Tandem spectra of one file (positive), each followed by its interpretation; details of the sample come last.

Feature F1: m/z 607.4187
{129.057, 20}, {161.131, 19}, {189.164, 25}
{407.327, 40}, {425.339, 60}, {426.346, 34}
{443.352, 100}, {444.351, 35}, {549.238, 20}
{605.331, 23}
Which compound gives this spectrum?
Ion formula C35H59O8+; adduct and structure open. Observed at 4.7 min.

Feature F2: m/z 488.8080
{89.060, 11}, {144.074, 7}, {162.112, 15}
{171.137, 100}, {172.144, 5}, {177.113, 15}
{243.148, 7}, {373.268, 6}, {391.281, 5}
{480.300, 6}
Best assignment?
Low-mass fragments fit 162.112 C7H16NO3+, 89.060 C4H9O2+. Observed at 5.1 min.

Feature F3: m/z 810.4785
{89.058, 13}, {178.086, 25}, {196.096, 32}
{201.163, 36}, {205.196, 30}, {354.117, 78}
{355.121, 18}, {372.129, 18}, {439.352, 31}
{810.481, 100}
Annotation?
No confident match or formula. Observed at 5.3 min.

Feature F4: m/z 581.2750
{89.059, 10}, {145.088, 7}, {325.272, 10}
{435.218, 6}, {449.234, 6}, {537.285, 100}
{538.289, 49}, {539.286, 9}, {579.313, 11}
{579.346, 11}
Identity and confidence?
Losses from the precursor: CO2 to 537.285. Low-mass fragments fit 89.059 C4H9O2+. Observed at 6.5 min.

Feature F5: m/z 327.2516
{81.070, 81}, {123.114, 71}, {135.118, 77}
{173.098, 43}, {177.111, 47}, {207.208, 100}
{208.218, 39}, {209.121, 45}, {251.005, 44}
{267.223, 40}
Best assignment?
Low-mass fragments fit 81.070 C6H9+. Observed at 7.1 min.

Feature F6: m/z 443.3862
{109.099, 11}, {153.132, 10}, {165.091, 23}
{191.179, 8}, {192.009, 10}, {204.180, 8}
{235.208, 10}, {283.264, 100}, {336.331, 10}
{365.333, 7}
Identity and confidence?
Low-mass fragments fit 165.091 C10H13O2+. Candidate ion formulas, none certain: C25H51N2O4+ 0.12; C30H51O2+ 0.11. Observed at 7.5 min.

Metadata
Source: Homo sapiens
Acquired on: maXis impact HD
Study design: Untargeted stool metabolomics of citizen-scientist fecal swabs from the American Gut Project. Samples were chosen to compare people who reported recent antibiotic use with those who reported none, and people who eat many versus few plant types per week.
Extract: 90% ethanol-water
Material: stool (fecal swab)
Method: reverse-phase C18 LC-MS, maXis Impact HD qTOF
Dataset: American Gut Phase 1 - Metabolomics
Keywords: human, stool, fecal, metabolome
